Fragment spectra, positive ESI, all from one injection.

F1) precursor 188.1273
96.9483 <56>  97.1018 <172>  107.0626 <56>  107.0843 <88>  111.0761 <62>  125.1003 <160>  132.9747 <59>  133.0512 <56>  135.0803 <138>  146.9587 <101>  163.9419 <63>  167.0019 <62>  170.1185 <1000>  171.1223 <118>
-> Ion formula probably C9H18NO3+. Eluted at 175 s.

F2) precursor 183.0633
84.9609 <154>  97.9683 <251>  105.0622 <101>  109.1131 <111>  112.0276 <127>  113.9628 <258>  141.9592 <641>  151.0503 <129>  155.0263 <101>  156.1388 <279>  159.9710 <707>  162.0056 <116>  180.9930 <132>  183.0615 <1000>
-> Reads as inorganic or metal-containing ion. This scan alone may not settle the call. Estimated probability 0.72. Eluted at 188 s.

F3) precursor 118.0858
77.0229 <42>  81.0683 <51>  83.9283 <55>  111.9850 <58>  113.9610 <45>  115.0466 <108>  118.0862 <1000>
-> Ion formula probably C5H12NO2+. This scan alone may not settle the call. Eluted at 190 s.

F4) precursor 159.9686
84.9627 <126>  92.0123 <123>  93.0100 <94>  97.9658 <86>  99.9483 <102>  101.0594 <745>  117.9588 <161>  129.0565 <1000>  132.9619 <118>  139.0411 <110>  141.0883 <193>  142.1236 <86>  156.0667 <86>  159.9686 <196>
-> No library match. No formula scored well. Losses from the precursor: C2H2O to 117.9588, C2H4O2 to 99.9483. Eluted at 192 s.

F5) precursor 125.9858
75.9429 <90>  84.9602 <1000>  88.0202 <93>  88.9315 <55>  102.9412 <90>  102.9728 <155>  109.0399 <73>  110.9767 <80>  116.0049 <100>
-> Reads as calcium adduct ion (CaC3H4NO2+). Estimated probability 0.61. Eluted at 197 s.

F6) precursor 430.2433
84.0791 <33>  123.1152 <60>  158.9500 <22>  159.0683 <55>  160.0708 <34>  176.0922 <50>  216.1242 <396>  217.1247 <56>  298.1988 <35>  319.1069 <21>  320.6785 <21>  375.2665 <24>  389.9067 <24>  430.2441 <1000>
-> Composition C21H36NO8+; not identified further. This scan alone may not settle the call. Eluted at 207 s.

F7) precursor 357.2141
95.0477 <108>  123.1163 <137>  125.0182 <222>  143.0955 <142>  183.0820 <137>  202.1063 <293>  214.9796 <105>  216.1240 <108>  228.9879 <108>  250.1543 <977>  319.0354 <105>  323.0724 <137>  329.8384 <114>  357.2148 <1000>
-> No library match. No formula scored well. Eluted at 214 s.

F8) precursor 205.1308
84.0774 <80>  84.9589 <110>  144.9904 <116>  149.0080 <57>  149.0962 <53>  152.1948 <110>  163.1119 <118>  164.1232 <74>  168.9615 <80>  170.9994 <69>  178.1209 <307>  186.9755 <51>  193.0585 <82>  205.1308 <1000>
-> Composition C10H18N2NaO+; not identified further. This scan alone may not settle the call. Eluted at 228 s.

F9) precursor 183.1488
84.9566 <28>  85.0640 <41>[C5H9O+ loss of C5H10N2]  100.9933 <30>  119.9870 <23>  125.9843 <21>  138.9770 <26>  141.9581 <40>  142.9600 <27>  148.9895 <27>  156.1386 <1000>[C9H18NO+ loss of HCN]  157.1409 <33>  159.9698 <125>  165.0583 <24>  183.1497 <471>[precursor]
-> Likely formula C10H18N2O ([M+H]+, ion C10H19N2O+). This scan alone may not settle the call. Estimated probability 0.89. Eluted at 229 s.

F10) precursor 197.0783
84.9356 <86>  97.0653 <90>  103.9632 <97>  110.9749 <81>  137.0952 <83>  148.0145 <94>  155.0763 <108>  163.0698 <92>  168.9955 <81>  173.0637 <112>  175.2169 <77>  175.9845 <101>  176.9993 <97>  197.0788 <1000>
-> Composition C8H14NaO4+; not identified further. This ion alone may not settle the call. Eluted at 231 s.

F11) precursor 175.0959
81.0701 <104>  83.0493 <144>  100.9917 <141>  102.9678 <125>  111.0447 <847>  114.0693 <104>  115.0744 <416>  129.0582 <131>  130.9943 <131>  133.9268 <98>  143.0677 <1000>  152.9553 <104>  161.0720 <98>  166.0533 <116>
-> Composition C8H15O4+; not identified further. This scan alone may not settle the call. Much of the strong signal is not assigned to this ion. Eluted at 233 s.

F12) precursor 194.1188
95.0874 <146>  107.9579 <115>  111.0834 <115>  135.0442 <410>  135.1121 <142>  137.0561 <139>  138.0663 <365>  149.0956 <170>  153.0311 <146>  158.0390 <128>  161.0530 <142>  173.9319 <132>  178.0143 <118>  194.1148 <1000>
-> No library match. No formula scored well. Losses from the precursor: C3H9N to 135.0442. Eluted at 236 s.

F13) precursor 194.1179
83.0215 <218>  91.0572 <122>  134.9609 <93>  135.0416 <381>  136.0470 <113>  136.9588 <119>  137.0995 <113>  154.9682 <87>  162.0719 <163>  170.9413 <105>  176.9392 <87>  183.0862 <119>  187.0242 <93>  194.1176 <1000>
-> Ion formula probably C11H16NO2+. Much of the strong signal is not assigned to this ion. Eluted at 258 s.

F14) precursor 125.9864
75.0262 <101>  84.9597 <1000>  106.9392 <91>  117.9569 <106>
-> Reads as inorganic or metal-containing ion. Estimated probability 0.65. Eluted at 271 s.

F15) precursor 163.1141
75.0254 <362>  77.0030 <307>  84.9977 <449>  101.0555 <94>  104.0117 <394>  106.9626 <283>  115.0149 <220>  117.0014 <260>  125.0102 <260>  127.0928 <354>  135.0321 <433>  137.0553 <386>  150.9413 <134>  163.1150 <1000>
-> Ion formula probably C8H19OS+. This scan alone may not settle the call. Much of the strong signal is not assigned to this ion. Eluted at 282 s.

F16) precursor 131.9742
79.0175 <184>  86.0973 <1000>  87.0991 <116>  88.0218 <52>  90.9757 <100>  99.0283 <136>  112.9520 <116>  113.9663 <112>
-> Ion formula probably C3H2NO3S+. May be an in-source fragment. Much of the strong signal is not assigned to this ion. Eluted at 285 s.

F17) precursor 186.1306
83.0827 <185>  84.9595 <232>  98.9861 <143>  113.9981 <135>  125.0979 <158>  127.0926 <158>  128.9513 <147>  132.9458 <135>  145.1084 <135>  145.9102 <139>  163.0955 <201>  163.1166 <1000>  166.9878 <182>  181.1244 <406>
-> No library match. No formula scored well. Eluted at 287 s.

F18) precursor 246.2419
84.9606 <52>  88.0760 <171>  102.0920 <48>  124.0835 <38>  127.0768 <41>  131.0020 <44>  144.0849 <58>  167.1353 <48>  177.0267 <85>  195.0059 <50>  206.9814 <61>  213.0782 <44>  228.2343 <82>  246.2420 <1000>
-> Ion formula probably C14H32NO2+. This scan alone may not settle the call. Eluted at 299 s.

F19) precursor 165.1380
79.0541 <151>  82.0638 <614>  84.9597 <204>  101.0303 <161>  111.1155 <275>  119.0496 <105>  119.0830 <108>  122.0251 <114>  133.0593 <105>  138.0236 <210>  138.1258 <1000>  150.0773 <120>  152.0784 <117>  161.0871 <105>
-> Ion formula probably C10H17N2+. This scan alone may not settle the call. Much of the strong signal is not assigned to this ion. Eluted at 316 s.

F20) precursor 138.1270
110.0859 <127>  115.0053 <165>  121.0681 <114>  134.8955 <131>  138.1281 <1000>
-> Ion formula probably C9H16N+. This scan alone may not settle the call. Eluted at 316 s.

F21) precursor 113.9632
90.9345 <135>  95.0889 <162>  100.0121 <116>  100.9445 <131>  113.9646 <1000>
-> Reads as inorganic or metal-containing ion. This scan alone may not settle the call. Estimated probability 0.71. Eluted at 323 s.

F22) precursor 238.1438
95.0849 <20>  109.0625 <31>  119.0860 <21>  136.1140 <43>  137.0977 <25>  148.0745 <43>[C9H10NO+ loss of C4H10O2]  149.0809 <35>  163.0444 <26>  176.9766 <30>  178.1226 <699>[C11H16NO+ loss of C2H4O2]  179.1261 <149>  203.9778 <23>  219.0610 <22>  238.1444 <1000>[precursor]
-> Ion formula probably C13H20NO3+. Estimated probability 0.86. Eluted at 331 s.

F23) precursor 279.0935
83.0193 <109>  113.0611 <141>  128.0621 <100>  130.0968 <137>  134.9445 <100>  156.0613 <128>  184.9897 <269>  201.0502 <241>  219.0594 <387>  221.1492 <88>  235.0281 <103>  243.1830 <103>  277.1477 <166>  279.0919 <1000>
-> Ion formula probably C8H15N4O7+. Eluted at 343 s.

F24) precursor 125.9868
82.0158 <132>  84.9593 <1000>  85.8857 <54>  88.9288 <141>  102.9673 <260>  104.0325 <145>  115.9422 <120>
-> Reads as inorganic or metal-containing ion. Estimated probability 0.65. Eluted at 344 s.

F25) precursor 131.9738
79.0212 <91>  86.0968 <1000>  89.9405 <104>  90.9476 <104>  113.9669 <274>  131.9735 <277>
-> Reads as iron adduct ion (FeC2H6NO2+). Estimated probability 0.95. Eluted at 345 s.

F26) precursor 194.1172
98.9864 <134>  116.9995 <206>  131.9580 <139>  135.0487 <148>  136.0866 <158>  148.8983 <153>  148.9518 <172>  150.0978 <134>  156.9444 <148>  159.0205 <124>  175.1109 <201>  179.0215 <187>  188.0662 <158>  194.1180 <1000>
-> Ion formula probably C11H16NO2+. This scan alone may not settle the call. Much of the strong signal is not assigned to this ion. Eluted at 346 s.

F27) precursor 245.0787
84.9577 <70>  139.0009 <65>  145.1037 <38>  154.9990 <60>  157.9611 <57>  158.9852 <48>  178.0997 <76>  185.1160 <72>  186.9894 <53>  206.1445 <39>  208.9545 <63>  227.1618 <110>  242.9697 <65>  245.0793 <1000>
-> Ion formula probably C12H14NaO4+. This scan alone may not settle the call. Eluted at 353 s.

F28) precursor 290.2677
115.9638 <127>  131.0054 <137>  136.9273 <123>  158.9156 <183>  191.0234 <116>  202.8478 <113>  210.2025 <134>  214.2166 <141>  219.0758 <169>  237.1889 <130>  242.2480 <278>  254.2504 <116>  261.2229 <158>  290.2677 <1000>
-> Ion formula probably C16H36NO3+. This scan alone may not settle the call. Much of the strong signal is not assigned to this ion. Eluted at 368 s.

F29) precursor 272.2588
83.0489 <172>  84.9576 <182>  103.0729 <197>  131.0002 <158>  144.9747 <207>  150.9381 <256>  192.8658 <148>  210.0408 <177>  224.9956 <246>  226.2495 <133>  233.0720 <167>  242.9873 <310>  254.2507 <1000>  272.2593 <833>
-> Ion formula probably C16H34NO2+. Much of the strong signal is not assigned to this ion. Eluted at 372 s.

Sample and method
Instrument: maXis 4G
Run type: blank
Data set: Nobel twin study blood plasma
